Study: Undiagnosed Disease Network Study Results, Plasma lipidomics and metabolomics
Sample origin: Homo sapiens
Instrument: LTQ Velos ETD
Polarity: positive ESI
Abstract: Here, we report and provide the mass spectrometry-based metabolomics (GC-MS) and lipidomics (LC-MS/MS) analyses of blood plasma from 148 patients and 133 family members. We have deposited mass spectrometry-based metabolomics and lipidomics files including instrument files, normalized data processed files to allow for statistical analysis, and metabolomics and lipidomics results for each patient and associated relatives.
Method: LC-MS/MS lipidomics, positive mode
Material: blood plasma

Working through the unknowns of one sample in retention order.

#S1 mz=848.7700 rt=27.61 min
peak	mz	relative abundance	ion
1	549.5961	100	C38H77O+
2	550.2820	4
3	575.6357	42
4	576.4704	2
5	577.6177	52
6	593.1704	4
7	603.6539	27
8	831.7930	29
ID: Best ion formula, uncertain: C53H102NO6+.

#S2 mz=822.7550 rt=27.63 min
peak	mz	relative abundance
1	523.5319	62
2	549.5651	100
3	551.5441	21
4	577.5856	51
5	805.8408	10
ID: Best ion formula, uncertain: C51H100NO6+.

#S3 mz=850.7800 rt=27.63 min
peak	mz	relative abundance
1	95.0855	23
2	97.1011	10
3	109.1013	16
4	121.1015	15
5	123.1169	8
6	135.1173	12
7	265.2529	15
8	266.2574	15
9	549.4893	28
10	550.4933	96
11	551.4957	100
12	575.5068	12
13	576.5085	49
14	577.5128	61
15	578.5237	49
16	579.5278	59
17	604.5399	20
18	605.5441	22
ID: Best ion formula, uncertain: C53H102NO6+. The selected precursor is its M+2 isotope peak.

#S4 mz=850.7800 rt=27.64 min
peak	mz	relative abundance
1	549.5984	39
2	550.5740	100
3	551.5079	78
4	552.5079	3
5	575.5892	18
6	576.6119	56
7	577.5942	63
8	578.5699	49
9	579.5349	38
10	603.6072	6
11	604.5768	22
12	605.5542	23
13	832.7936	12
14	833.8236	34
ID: Best ion formula, uncertain: C53H102NO6+. The selected precursor is its M+2 isotope peak.

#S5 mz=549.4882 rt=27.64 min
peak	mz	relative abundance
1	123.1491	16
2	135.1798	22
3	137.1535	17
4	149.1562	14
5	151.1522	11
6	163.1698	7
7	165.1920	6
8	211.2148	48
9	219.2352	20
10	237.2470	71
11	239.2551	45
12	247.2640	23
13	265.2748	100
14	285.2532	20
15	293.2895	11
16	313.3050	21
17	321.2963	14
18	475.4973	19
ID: Ion formula C35H65O4+; adduct and structure open. This scan alone may not settle the call.

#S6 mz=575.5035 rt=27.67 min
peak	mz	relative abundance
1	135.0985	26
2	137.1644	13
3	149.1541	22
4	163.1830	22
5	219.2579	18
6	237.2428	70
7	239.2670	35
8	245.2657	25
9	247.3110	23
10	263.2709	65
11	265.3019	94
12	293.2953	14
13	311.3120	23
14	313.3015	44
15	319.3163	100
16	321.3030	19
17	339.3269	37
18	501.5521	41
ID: Ion formula C37H67O4+; adduct and structure open. This scan alone may not settle the call.

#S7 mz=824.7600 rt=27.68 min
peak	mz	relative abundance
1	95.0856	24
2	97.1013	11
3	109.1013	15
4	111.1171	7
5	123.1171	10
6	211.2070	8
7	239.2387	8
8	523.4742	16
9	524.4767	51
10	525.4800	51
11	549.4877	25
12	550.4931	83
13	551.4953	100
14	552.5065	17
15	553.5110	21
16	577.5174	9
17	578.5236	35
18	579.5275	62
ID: Best ion formula, uncertain: C51H100NO6+. The selected precursor is its M+2 isotope peak.

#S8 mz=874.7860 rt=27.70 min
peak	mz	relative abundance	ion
1	575.5765	76	C39H75O2+
2	577.5390	67
3	601.5410	100	C36H73O6+
4	602.2090	3
5	603.5500	8
6	839.8004	7
7	857.7964	52
ID: Best ion formula, uncertain: C55H104NO6+.

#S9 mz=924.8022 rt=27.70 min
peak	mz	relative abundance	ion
1	269.2269	2
2	287.2307	5
3	313.3163	3
4	339.3165	3
5	577.5605	63	C41H71N+•
6	601.5974	4
7	603.5701	100	C40H75O3+
8	605.5643	5	C43H73O+
9	623.5420	15	C42H71O3+
10	625.5375	21
11	627.5428	10
12	651.5683	9
13	889.8355	6
14	907.8421	77
ID: Best ion formula, uncertain: C59H106NO6+. This scan alone may not settle the call.

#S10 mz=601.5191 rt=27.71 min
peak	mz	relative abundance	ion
1	93.0700	19	C7H9+
2	95.0856	71	C7H11+
3	97.1013	22	C7H13+
4	107.0858	18	C8H11+
5	109.1015	48	C8H13+
6	111.1171	11	C8H15+
7	121.1016	39	C9H13+
8	123.1172	28	C9H15+
9	133.1016	11	C10H13+
10	135.1173	36	C10H15+
11	137.1330	14	C10H17+
12	149.1331	22	C11H17+
13	161.1331	10	C12H17+
14	163.1488	13	C12H19+
15	247.2429	11	C18H31+
16	263.2380	27	C18H31O+
17	265.2535	20	C18H33O+
18	601.5213	100	C39H69O4+ (precursor)
ID: Ion C39H69O4+, likely [M+H-H2O]+ of C39H70O5; structure open.

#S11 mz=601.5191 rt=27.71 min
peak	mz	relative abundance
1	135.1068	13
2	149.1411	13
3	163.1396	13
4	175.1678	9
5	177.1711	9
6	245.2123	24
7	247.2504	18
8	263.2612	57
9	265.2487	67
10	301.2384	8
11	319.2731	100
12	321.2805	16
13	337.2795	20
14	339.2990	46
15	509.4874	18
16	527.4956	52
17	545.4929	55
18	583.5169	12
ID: Best ion formula, uncertain: C39H69O4+.

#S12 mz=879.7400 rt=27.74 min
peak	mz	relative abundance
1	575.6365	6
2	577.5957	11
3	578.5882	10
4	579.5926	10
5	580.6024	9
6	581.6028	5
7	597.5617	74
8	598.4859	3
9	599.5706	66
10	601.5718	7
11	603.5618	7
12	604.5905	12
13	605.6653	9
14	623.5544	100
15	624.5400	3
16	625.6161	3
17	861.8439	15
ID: Ion formula C55H100NaO6+; adduct and structure open. This scan alone may not settle the call.

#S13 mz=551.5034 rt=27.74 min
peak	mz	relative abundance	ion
1	95.0855	52	C7H11+
2	97.1012	15	C7H13+
3	109.1014	39	C8H13+
4	111.1170	6	C8H15+
5	121.1014	2
6	123.1171	22	C9H15+
7	125.1328	3	C9H17+
8	135.1173	2
9	137.1330	10	C10H17+
10	139.1481	1
11	151.1484	5	C11H19+
12	165.1643	3	C12H21+
13	179.1797	1
14	221.2272	5	C16H29+
15	239.2378	27	C16H31O+
16	551.5051	100	C35H67O4+ (precursor)
ID: Ion formula C35H67O4+; adduct and structure open.

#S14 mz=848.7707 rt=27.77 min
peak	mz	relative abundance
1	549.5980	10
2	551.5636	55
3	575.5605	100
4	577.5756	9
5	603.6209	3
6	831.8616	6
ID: Ion formula C53H102NO6+; adduct and structure open. This scan alone may not settle the call.

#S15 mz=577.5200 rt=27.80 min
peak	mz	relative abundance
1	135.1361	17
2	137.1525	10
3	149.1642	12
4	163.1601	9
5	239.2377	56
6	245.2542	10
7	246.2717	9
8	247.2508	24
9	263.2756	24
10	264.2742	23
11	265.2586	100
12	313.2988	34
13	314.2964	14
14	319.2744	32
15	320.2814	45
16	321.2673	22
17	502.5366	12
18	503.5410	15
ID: Best ion formula, uncertain: C37H69O4+.

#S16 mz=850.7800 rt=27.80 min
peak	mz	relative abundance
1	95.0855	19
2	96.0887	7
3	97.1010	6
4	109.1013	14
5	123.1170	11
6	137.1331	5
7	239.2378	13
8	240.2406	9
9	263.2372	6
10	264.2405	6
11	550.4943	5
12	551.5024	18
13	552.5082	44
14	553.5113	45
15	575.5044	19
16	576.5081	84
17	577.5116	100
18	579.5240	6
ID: Ion formula C53H102NO6+; adduct and structure open. The selected precursor is its M+2 isotope peak.

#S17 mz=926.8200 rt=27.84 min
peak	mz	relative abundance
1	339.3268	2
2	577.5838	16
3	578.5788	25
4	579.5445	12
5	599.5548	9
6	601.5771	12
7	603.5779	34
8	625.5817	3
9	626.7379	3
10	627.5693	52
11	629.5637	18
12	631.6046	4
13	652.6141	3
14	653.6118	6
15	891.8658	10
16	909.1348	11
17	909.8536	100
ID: Ion formula C59H108NO6+; adduct and structure open. This scan alone may not settle the call.

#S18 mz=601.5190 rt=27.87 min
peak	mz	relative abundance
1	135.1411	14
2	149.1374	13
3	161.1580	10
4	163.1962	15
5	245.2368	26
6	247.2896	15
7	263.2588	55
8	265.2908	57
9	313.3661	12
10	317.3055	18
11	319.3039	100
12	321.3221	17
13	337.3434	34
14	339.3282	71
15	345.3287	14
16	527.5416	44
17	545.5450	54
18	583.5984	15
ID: Best ion formula, uncertain: C39H69O4+.

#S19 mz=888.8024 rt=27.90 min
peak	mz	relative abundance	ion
1	575.5365	3
2	589.5837	100
3	591.5421	35
4	601.6003	45
5	603.5540	42	C36H75O6+
6	615.5601	4
7	853.8413	4
8	871.8165	42
ID: Best ion formula, uncertain: C56H106NO6+. This scan alone may not settle the call.

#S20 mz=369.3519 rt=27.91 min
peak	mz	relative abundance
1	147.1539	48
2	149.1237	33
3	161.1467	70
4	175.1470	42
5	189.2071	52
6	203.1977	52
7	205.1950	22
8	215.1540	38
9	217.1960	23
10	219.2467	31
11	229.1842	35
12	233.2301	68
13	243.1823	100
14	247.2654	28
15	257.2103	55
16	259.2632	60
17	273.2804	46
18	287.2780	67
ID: Best ion formula, uncertain: C27H45+. This scan alone may not settle the call. Some main peaks are unassigned, so the spectrum may be mixed.

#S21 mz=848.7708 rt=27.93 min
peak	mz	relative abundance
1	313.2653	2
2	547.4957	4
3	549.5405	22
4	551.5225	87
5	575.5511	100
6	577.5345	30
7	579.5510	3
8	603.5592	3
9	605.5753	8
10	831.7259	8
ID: Ion formula C53H102NO6+; adduct and structure open. This scan alone may not settle the call.

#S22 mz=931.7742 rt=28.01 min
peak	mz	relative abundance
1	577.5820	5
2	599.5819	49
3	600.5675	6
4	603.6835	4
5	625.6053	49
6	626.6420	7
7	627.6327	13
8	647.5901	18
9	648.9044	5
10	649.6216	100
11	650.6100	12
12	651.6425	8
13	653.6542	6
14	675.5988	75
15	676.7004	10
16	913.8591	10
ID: Ion formula C59H104NaO6+; adduct and structure open. This scan alone may not settle the call.

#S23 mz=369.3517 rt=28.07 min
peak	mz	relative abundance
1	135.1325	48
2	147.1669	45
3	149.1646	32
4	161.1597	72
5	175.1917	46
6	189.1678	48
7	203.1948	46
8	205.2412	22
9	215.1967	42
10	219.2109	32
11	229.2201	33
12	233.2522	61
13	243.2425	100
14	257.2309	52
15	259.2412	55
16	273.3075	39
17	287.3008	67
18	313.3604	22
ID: Best ion formula, uncertain: C27H45+. This scan alone may not settle the call. Some main peaks are unassigned, so the spectrum may be mixed.

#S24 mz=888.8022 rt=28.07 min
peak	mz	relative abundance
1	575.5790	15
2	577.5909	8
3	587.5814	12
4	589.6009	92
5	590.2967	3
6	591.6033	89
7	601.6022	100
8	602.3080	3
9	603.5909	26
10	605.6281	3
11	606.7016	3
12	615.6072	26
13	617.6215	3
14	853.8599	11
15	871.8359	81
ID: Best ion formula, uncertain: C56H106NO6+.

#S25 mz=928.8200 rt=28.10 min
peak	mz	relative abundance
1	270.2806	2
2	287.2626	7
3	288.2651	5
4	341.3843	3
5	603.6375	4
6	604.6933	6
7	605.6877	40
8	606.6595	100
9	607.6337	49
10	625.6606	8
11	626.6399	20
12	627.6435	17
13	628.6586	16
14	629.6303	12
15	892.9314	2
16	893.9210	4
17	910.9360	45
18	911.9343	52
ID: Best ion formula, uncertain: C59H108NO6+. The selected precursor is its M+2 isotope peak.
